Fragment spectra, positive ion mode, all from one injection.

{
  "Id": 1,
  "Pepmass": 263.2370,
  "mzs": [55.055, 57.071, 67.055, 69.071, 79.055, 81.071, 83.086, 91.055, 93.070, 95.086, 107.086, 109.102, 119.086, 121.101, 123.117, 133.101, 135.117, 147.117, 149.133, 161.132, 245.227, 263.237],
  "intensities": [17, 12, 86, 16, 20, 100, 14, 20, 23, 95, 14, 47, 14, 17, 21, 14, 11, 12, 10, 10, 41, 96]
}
Composition C18H31O+; not identified further. Class: Fatty Acyls. Energy setting: 27.5.
Peak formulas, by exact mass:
  m/z 55.055 C4H7+
  m/z 57.071 C4H9+
  m/z 67.055 C5H7+
  m/z 69.071 C5H9+
  m/z 79.055 C6H7+
  m/z 81.071 C6H9+
  m/z 83.086 C6H11+
  m/z 91.055 C7H7+
  m/z 93.070 C7H9+
  m/z 95.086 C7H11+
  m/z 107.086 C8H11+
  m/z 109.102 C8H13+
  m/z 119.086 C9H11+
  m/z 121.101 C9H13+
  m/z 123.117 C9H15+
  m/z 133.101 C10H13+
  m/z 135.117 C10H15+
  m/z 147.117 C11H15+
  m/z 149.133 C11H17+
  m/z 161.132 C12H17+
  m/z 245.227 C18H29+
  m/z 263.237 precursor

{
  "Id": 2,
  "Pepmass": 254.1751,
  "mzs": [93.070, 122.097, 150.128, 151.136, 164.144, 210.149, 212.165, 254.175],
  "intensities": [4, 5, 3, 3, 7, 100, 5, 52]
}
Ion formula probably C14H24NO3+. Energy setting: 27.5.
Peak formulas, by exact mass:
  m/z 122.097 C8H12N+
  m/z 164.144 C11H18N+
  m/z 210.149 C12H20NO2+
  m/z 212.165 C12H22NO2+
  m/z 254.175 precursor

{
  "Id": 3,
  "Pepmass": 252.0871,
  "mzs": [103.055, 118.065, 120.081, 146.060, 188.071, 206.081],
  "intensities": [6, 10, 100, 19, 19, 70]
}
Likely n-carboxyacetyl-d-phenylalanine, O=C(O)CC(=O)NC(Cc1ccccc1)C(=O)O (C12H13NO5, [M+H]+). Class: Carboxylic acids and derivatives. Energy setting: 27.5.
Peak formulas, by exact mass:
  m/z 103.055 C8H7+
  m/z 118.065 C8H8N+
  m/z 120.081 C8H10N+ phenylalanine immonium
  m/z 146.060 C9H8NO+
  m/z 188.071 C11H10NO2+
  m/z 206.081 C11H12NO3+
Candidates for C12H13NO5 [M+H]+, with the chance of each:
  n-carboxyacetyl-d-phenylalanine, O=C(O)CC(=O)NC(Cc1ccccc1)C(=O)O (0.75)
  something else (0.25)

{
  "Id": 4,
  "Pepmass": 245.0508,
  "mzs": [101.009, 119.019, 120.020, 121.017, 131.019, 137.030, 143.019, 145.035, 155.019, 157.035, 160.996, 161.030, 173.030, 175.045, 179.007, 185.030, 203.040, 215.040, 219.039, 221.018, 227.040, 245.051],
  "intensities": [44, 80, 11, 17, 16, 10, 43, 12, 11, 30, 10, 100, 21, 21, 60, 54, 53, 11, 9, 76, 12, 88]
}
Mass differences fit H2O to 227.040, CH2O to 215.040, C2H2O to 203.040, C2H4O2 to 185.030. Energy setting: 27.5.

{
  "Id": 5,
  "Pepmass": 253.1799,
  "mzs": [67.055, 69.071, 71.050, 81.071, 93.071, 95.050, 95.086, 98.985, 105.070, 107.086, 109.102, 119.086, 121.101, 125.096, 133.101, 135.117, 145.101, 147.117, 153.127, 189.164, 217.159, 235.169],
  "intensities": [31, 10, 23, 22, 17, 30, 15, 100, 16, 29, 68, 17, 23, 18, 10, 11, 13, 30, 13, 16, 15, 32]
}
Composition C15H25O3+; not identified further. Energy setting: 27.5.
Peak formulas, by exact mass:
  m/z 67.055 C5H7+
  m/z 69.071 C5H9+
  m/z 71.050 C4H7O+
  m/z 81.071 C6H9+
  m/z 93.071 C7H9+
  m/z 95.050 C6H7O+
  m/z 95.086 C7H11+
  m/z 105.070 C8H9+
  m/z 107.086 C8H11+
  m/z 109.102 C8H13+
  m/z 119.086 C9H11+
  m/z 121.101 C9H13+
  m/z 125.096 C8H13O+
  m/z 133.101 C10H13+
  m/z 135.117 C10H15+
  m/z 147.117 C11H15+
  m/z 153.127 C10H17O+
  m/z 189.164 C14H21+
  m/z 217.159 C15H21O+
  m/z 235.169 C15H23O2+

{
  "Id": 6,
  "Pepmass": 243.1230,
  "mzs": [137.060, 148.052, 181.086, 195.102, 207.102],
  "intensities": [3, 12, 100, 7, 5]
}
Tentatively COc1cc(CC(O)CO)cc(OC)c1OC (C12H18O5, [M+H]+). Class: Phenol ethers. Energy setting: 27.5.
Peak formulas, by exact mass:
  m/z 148.052 C9H8O2+•
  m/z 181.086 C10H13O3+
  m/z 195.102 C11H15O3+
  m/z 207.102 C12H15O3+
Candidates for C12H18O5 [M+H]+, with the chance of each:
  COc1cc(CC(O)CO)cc(OC)c1OC (0.60)
  something else (0.40)

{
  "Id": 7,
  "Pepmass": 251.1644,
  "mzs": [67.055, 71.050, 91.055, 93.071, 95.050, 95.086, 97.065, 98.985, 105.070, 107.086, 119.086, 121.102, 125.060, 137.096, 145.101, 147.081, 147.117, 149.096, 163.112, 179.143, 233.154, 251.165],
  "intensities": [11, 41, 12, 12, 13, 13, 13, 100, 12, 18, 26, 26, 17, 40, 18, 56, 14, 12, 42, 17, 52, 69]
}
Likely formula C15H22O3 ([M+H]+, ion C15H23O3+). Energy setting: 27.5.
Peak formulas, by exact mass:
  m/z 67.055 C5H7+
  m/z 71.050 C4H7O+
  m/z 91.055 C7H7+
  m/z 93.071 C7H9+
  m/z 95.050 C6H7O+
  m/z 95.086 C7H11+
  m/z 97.065 C6H9O+
  m/z 105.070 C8H9+
  m/z 107.086 C8H11+
  m/z 119.086 C9H11+
  m/z 121.102 C9H13+
  m/z 125.060 C7H9O2+
  m/z 137.096 C9H13O+
  m/z 145.101 C11H13+
  m/z 147.081 C10H11O+
  m/z 147.117 C11H15+
  m/z 149.096 C10H13O+
  m/z 163.112 C11H15O+
  m/z 179.143 C12H19O+
  m/z 233.154 C15H21O2+
  m/z 251.165 precursor

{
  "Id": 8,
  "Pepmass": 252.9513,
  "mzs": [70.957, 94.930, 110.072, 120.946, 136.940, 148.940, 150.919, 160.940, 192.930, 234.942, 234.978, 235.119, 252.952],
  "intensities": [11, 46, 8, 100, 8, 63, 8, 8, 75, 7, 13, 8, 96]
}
Reads as inorganic or metal-containing ion. Energy setting: 27.5.

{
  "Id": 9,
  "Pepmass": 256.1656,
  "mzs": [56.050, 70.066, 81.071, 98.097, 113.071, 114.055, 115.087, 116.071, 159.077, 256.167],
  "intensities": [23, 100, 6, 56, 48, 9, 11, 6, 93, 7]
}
Likely formula C12H21N3O3 ([M+H]+, ion C12H22N3O3+). Class: Carboxylic acids and derivatives. Energy setting: 27.5.
Peak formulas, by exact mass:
  m/z 56.050 C3H6N+
  m/z 70.066 C4H8N+
  m/z 81.071 C6H9+
  m/z 98.097 C6H12N+
  m/z 113.071 C5H9N2O+
  m/z 114.055 C5H8NO2+
  m/z 115.087 C5H11N2O+
  m/z 116.071 C5H10NO2+
  m/z 159.077 C6H11N2O3+
  m/z 256.167 precursor

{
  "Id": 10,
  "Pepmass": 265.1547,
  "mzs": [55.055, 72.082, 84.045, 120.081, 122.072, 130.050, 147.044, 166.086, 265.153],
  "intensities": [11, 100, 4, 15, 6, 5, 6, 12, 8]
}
Likely Valylphenylalanine, CC(C)C(N)C(=O)NC(Cc1ccccc1)C(=O)O or a close isomer (C14H20N2O3, [M+H]+). Class: Carboxylic acids and derivatives. Energy setting: 27.5.
Peak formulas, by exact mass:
  m/z 55.055 C4H7+
  m/z 72.082 C4H10N+
  m/z 84.045 C4H6NO+
  m/z 120.081 C8H10N+
  m/z 130.050 C5H8NO3+
  m/z 147.044 C9H7O2+
  m/z 166.086 C9H12NO2+
  m/z 265.153 precursor
Candidates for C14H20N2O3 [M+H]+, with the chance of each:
  Valylphenylalanine, CC(C)C(N)C(=O)NC(Cc1ccccc1)C(=O)O (0.75)
  something else (0.25)

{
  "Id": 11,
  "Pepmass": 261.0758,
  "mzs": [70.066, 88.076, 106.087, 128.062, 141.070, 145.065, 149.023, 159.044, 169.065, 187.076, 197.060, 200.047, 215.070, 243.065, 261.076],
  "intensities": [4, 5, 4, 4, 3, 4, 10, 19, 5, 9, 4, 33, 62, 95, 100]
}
Ion formula probably C14H13O5+. This spectrum alone may not be enough to confirm it. Energy setting: 27.5.
Peak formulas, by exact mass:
  m/z 149.023 C8H5O3+
  m/z 159.044 C10H7O2+
  m/z 169.065 C12H9O+
  m/z 187.076 C12H11O2+
  m/z 197.060 C13H9O2+
  m/z 200.047 C12H8O3+•
  m/z 215.070 C13H11O3+
  m/z 243.065 C14H11O4+
  m/z 261.076 precursor

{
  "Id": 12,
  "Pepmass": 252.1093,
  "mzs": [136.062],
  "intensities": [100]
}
Tentatively Deoxyadenosine, Nc1ncnc2c1ncn2C1CC(O)C(CO)O1 (C10H13N5O3, [M+H]+). Energy setting: 27.5.
Peak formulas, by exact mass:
  m/z 136.062 C5H6N5+
Candidates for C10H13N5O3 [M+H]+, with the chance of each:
  Deoxyadenosine, Nc1ncnc2c1ncn2C1CC(O)C(CO)O1 (0.56)
  5'-deoxyadenosine, CC1OC(n2cnc3c(N)ncnc32)C(O)C1O (0.05)
  something else (0.39)

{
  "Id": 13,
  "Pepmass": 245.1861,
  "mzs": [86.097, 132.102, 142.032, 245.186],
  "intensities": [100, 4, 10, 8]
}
Tentatively Leucylleucine, CC(C)CC(N)C(=O)NC(CC(C)C)C(=O)O or a related isomer (C12H24N2O3, [M+H]+). Class: Carboxylic acids and derivatives. Energy setting: 27.5.
Peak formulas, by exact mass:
  m/z 86.097 C5H12N+
  m/z 245.186 precursor
Candidates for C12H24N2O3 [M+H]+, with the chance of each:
  Leucylleucine, CC(C)CC(N)C(=O)NC(CC(C)C)C(=O)O (0.54)
  H-Leu-Ile-OH, CCC(C)C(NC(=O)C(N)CC(C)C)C(=O)O (0.05)
  H-Ile-Leu-OH, CCC(C)C(N)C(=O)NC(CC(C)C)C(=O)O (0.04)
  Isoleucylisoleucine, CCC(C)C(N)C(=O)NC(C(=O)O)C(C)CC (0.03)
  something else (0.34)

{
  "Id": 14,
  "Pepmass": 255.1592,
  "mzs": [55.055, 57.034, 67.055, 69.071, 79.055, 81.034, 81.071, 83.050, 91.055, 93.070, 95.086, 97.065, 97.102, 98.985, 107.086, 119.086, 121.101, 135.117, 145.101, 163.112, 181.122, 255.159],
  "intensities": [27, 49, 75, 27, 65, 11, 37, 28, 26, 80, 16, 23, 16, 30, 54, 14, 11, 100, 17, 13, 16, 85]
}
Likely formula C14H22O4 ([M+H]+, ion C14H23O4+). Energy setting: 27.5.
Peak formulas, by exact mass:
  m/z 55.055 C4H7+
  m/z 57.034 C3H5O+
  m/z 67.055 C5H7+
  m/z 69.071 C5H9+
  m/z 79.055 C6H7+
  m/z 81.034 C5H5O+
  m/z 81.071 C6H9+
  m/z 83.050 C5H7O+
  m/z 91.055 C7H7+
  m/z 93.070 C7H9+
  m/z 95.086 C7H11+
  m/z 97.065 C6H9O+
  m/z 97.102 C7H13+
  m/z 107.086 C8H11+
  m/z 119.086 C9H11+
  m/z 121.101 C9H13+
  m/z 135.117 C10H15+
  m/z 145.101 C11H13+
  m/z 163.112 C11H15O+
  m/z 181.122 C11H17O2+
  m/z 255.159 precursor

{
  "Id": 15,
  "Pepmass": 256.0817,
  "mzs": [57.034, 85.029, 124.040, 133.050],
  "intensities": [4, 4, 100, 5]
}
Likely ribosylnicotinic acid, O=C([O-])c1ccc[n+](C2OC(CO)C(O)C2O)c1 (C11H14NO6, [M]+). Class: Organooxygen compounds. Energy setting: 27.5.
Peak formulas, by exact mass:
  m/z 57.034 C3H5O+
  m/z 124.040 C6H6NO2+
  m/z 133.050 C5H9O4+
Candidates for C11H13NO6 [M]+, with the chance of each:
  ribosylnicotinic acid, O=C([O-])c1ccc[n+](C2OC(CO)C(O)C2O)c1 (0.83)
  something else (0.17)

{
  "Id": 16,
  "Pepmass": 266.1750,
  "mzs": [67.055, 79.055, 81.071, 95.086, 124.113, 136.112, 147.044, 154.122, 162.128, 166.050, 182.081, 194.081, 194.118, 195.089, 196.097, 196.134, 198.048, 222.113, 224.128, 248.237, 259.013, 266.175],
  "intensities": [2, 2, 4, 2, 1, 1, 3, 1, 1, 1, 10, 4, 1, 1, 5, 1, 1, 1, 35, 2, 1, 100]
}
Likely formula C15H23NO3 ([M+H]+, ion C15H24NO3+). Energy setting: 27.5.
Peak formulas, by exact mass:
  m/z 67.055 C5H7+
  m/z 79.055 C6H7+
  m/z 81.071 C6H9+
  m/z 95.086 C7H11+
  m/z 182.081 C9H12NO3+
  m/z 194.081 C10H12NO3+
  m/z 196.097 C10H14NO3+
  m/z 224.128 C12H18NO3+
  m/z 266.175 precursor

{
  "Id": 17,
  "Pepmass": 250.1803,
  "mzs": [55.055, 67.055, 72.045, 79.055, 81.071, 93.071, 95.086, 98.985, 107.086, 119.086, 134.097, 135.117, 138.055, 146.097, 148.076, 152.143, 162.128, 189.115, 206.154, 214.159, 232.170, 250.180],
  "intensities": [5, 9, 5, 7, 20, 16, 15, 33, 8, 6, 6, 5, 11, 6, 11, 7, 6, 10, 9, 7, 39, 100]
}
Likely formula C15H23NO2 ([M+H]+, ion C15H24NO2+). Energy setting: 27.5.
Peak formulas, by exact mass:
  m/z 55.055 C4H7+
  m/z 67.055 C5H7+
  m/z 72.045 C3H6NO+
  m/z 79.055 C6H7+
  m/z 81.071 C6H9+
  m/z 93.071 C7H9+
  m/z 95.086 C7H11+
  m/z 107.086 C8H11+
  m/z 119.086 C9H11+
  m/z 134.097 C9H12N+
  m/z 135.117 C10H15+
  m/z 138.055 C7H8NO2+
  m/z 146.097 C10H12N+
  m/z 148.076 C9H10NO+
  m/z 152.143 C10H18N+
  m/z 162.128 C11H16N+
  m/z 189.115 C12H15NO+•
  m/z 206.154 C13H20NO+
  m/z 214.159 C15H20N+
  m/z 232.170 C15H22NO+
  m/z 250.180 precursor

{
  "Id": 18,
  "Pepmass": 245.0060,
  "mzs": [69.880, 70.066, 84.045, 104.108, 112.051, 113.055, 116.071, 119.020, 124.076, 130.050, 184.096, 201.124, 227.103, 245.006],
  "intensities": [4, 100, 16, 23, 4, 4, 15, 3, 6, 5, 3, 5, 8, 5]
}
Fragments with one fitting formula: 84.045 C4H6NO+. Commonly read as 84.045 (glutamate or glutamine fragment), though other structures fit. Energy setting: 27.5.

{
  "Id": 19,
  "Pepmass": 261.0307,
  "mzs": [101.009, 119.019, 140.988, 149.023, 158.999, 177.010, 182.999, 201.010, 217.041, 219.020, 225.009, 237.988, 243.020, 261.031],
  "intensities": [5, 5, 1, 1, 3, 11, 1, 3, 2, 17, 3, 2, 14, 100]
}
Mass differences fit H2O to 243.020, C2H2O to 219.020, CO2 to 217.041, C2H4O2 to 201.010. Ranked ion formulas (unconfirmed): C10H10N2NaO3S+ (score 0.19, explains 78%); C5H14N2O6PS+ (score 0.14, explains 71%). Energy setting: 27.5.

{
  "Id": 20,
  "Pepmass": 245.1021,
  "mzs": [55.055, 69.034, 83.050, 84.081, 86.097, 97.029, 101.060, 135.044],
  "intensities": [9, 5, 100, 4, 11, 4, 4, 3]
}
Mass differences fit C6H10O5 to 83.050. Fragments with one fitting formula: 86.097 C5H12N+, 83.050 C5H7O+. Energy setting: 27.5.

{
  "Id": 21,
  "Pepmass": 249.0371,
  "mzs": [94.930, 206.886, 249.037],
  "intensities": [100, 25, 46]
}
Reads as inorganic or metal-containing ion. Energy setting: 27.5.

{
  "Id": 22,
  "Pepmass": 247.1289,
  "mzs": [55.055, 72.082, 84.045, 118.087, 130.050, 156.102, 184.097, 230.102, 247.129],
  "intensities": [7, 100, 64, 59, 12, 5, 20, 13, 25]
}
Likely gamma-glutamylvaline, CC(C)C(NC(=O)CCC(N)C(=O)O)C(=O)O (C10H18N2O5, [M+H]+). Class: Carboxylic acids and derivatives. Energy setting: 27.5.
Peak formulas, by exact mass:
  m/z 55.055 C4H7+
  m/z 72.082 C4H10N+ valine immonium
  m/z 84.045 C4H6NO+
  m/z 118.087 C5H12NO2+
  m/z 130.050 C5H8NO3+
  m/z 156.102 C8H14NO2+
  m/z 184.097 C9H14NO3+
  m/z 230.102 C10H16NO5+
  m/z 247.129 precursor
Candidates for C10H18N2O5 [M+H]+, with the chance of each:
  gamma-glutamylvaline, CC(C)C(NC(=O)CCC(N)C(=O)O)C(=O)O (0.71)
  2-amino-5-[[(1S)-1-carboxybutyl]amino]-5-oxopentanoic acid, CCCC(NC(=O)CCC(N)C(=O)O)C(=O)O (0.04)
  something else (0.25)

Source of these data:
Study organism: Pleuropterus multiflorus
Mass spectrometer: Q Exactive
Project: Reference metabolome of Pleuropterus multiflorus, several tissues, redundant spectra removed
